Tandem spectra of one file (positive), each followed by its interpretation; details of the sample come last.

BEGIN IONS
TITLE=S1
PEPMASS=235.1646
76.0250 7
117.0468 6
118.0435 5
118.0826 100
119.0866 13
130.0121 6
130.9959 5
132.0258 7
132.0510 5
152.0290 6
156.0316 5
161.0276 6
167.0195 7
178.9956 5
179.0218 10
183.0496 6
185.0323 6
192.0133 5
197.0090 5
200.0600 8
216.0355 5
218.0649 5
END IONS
The ion is C10H23N2O4+. This scan alone may not settle the call. Much of the strong signal is not assigned to this ion. Retention 15 s.

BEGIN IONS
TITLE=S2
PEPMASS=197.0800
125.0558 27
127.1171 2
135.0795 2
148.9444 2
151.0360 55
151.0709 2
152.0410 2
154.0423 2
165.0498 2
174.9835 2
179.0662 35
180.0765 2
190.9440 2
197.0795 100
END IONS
The ion is C10H13O4+. This scan alone may not settle the call. Retention 135 s.

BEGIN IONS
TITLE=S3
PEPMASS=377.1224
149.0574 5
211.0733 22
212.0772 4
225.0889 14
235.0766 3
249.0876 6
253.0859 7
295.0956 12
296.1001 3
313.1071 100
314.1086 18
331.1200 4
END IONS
C19H21O8+; most likely C19H20O8 as [M+H]+. No structure assigned. Retention 146 s.
Peak formulas, by exact mass: m/z 313.1071 C18H17O5+ loss of CH2O2 + H2O; m/z 295.0956 C18H15O4+ loss of CH6O4; m/z 253.0859 C16H13O3+; m/z 249.0876 C17H13O2+; m/z 225.0889 C15H13O2+; m/z 211.0733 C14H11O2+; m/z 149.0574 C9H9O2+

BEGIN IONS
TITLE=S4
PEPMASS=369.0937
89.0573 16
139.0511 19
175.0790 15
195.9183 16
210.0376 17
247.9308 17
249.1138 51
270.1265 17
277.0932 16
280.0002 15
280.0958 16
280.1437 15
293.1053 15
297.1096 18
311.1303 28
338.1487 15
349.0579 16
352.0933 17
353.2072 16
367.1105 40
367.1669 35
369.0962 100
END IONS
The ion is C18H18NaO7+. Another ion of the same compound would help confirm this. Retention 149 s.

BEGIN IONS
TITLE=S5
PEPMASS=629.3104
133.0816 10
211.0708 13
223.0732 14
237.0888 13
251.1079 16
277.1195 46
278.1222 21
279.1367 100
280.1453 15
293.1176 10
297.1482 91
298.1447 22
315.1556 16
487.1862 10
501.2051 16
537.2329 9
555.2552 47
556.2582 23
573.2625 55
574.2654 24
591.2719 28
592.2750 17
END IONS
The ion is C38H45O8+. This scan alone may not settle the call. Retention 193 s.
Peak formulas, by exact mass: m/z 315.1556 C19H23O4+; m/z 297.1482 C19H21O3+; m/z 293.1176 C19H17O3+; m/z 279.1367 C19H19O2+; m/z 277.1195 C19H17O2+; m/z 251.1079 C17H15O2+; m/z 237.0888 C16H13O2+; m/z 223.0732 C15H11O2+

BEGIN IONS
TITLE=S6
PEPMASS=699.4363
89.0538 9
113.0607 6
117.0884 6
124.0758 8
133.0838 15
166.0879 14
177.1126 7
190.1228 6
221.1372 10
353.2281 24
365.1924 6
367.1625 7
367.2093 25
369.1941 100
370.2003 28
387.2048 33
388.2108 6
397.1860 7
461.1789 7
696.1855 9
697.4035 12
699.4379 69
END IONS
Fragments with one fitting formula: 113.0607 C6H9O2+. Retention 204 s.

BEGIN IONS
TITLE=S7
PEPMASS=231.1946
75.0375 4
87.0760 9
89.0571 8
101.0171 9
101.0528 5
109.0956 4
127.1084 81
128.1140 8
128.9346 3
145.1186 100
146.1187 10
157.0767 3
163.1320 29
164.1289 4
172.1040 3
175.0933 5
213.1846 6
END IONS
Losses from the precursor: C5H8 to 163.1320. Fragments with one fitting formula: 163.1320 C8H19O3+. Retention 262 s.

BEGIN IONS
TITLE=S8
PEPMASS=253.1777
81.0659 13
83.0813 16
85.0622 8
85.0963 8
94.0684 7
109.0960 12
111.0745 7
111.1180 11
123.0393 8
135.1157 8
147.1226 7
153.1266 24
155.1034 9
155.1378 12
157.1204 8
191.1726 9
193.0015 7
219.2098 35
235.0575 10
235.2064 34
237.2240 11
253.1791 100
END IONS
Fragments with one fitting formula: 147.1226 C5H15N4O+, 111.1180 C8H15+. Retention 263 s.

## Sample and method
Sample origin: Homo sapiens
MS platform: maXis
Sample metadata: material: skin; clinical group: healthy
Data set: DrugMetabolism
